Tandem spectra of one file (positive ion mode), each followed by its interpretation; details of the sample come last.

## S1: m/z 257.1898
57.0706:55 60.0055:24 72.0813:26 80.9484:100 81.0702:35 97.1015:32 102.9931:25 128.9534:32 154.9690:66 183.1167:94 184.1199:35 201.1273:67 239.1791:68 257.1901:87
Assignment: C18H25O+; most likely C18H24O as [M+H]+. No structure assigned. RT = 4.6 min.
Assigned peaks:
- 57.0706 C4H9+
- 81.0702 C6H9+ (C12H16O lost)
- 97.1015 C7H13+ (C11H12O lost)
- 183.1167 C14H15+ (C4H10O lost)
- 201.1273 C14H17O+ (C4H8 lost)
- 239.1791 C18H23+ (H2O lost)
- 257.1901 precursor
Chance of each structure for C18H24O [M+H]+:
- CC12CCCC1c1ccc3c(c1CC2)CCC(O)C3, p=0.08
- CC12CCc3c(ccc4c3CCCC4)C1CCC2O, p=0.05
- other, p=0.87

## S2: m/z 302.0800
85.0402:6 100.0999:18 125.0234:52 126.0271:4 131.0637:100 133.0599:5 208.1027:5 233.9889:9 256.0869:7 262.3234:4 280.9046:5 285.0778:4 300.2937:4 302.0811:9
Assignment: Likely CNC(=C[N+](=O)[O-])NCCSCc1ccc(C(=O)O)o1 (C11H15N3O5S, [M+H]+). Class: Furans. RT = 2.3 min.
Assigned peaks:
- 85.0402 C3H5N2O+
- 125.0234 C6H5O3+ (piece *Cc1ccc(C(=O)O)o1)
- 131.0637 C5H11N2S+ (C6H5NO5 lost)
- 133.0599 C4H9N2O3+ (C7H7NO2S lost)
- 302.0811 precursor
Chance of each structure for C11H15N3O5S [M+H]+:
- CNC(=C[N+](=O)[O-])NCCSCc1ccc(C(=O)O)o1, p=0.74
- other, p=0.26

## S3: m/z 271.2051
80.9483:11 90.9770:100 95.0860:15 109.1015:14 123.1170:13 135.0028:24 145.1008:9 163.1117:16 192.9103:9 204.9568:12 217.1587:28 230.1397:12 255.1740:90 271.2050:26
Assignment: Best ion formula, uncertain: C19H27O+. Another ion of the same compound would help confirm this. RT = 5.7 min.
Assigned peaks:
- 95.0860 C7H11+ (C12H16O lost)
- 109.1015 C8H13+ (C11H14O lost)
- 123.1170 C9H15+ (C10H12O lost)
- 145.1008 C11H13+ (C8H14O lost)
- 163.1117 C11H15O+ (C8H12 lost)
- 217.1587 C15H21O+ (C4H6 lost)
- 255.1740 C18H23O+ (CH4 lost)
- 271.2050 precursor

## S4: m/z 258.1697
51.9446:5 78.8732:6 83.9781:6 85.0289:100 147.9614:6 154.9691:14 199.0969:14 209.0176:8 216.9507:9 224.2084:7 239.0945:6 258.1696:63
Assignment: Best ion formula, uncertain: C13H24NO4+. RT = 2.1 min.
Assigned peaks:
- 85.0289 C4H5O2+ (C9H19NO2 lost)
- 199.0969 C10H15O4+ (C3H9N lost)
- 258.1696 precursor

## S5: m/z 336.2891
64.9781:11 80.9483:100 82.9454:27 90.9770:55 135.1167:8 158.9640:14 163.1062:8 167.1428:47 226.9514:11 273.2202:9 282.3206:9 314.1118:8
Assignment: Ion formula C21H38NO2+; adduct and structure open. A better scan would help confirm this. Some main peaks are unassigned, so the spectrum may be mixed. RT = 5.5 min

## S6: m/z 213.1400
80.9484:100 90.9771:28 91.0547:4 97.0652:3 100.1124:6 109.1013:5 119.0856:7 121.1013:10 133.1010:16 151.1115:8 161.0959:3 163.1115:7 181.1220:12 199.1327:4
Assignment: Small ions: 133.1010 C10H13+, 121.1013 C9H13+, 119.0856 C9H11+. RT = 3.3 min

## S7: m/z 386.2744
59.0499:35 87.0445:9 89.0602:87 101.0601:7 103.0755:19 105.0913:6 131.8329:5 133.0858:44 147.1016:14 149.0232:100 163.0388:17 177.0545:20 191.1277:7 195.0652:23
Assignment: C17H40NO8+; most likely C17H36O8 as [M+NH4]+. No structure assigned. Class: Organooxygen compounds. RT = 2.8 min.
Assigned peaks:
- 59.0499 C3H7O+
- 87.0445 C4H7O2+
- 89.0602 C4H9O2+
- 101.0601 C5H9O2+
- 103.0755 C5H11O2+
- 105.0913 C5H13O2+
- 133.0858 C6H13O3+
- 147.1016 C7H15O3+
- 191.1277 C9H19O4+ (C8H21NO4 lost)

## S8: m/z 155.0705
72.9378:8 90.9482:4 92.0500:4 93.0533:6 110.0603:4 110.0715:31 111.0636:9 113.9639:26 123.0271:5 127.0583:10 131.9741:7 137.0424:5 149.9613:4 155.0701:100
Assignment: Small ions: 110.0715 C5H8N3+, 110.0603 C6H8NO+, 92.0500 C6H6N+. Possible markers: 110.0715 (histidine immonium). RT = 0.4 min

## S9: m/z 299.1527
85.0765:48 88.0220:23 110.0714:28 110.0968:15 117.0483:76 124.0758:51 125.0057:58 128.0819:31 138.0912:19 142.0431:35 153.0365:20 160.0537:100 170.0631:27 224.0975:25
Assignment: C13H23N4O2S+; most likely C13H22N4O2S as [M+H]+. No structure assigned. Class: Organonitrogen compounds. RT = 0.4 min.
Assigned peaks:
- 85.0765 C4H9N2+
- 88.0220 C3H6NS+
- 110.0714 C5H8N3+ (C8H15NO2S lost)
- 110.0968 C7H12N+ (C6H11N3O2S lost)
- 117.0483 C4H9N2S+ (C9H14N2O2 lost)
- 124.0758 C7H10NO+ (C6H13N3OS lost)
- 125.0057 C6H5OS+ (C7H18N4O lost)
- 128.0819 C5H10N3O+ (C8H13NOS lost)
- 138.0912 C8H12NO+ (C5H11N3OS lost)
- 142.0431 C5H8N3S+ (C8H15NO2 lost)
- 153.0365 C8H9OS+ (C5H14N4O lost)
- 160.0537 C5H10N3OS+ (C8H13NO lost)
- 170.0631 C8H12NOS+ (C5H11N3O lost)
- 224.0975 C11H16N2OS+•

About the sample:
Sample origin: Homo sapiens
MS platform: Q Exactive
Sample metadata: material: blood plasma
Project: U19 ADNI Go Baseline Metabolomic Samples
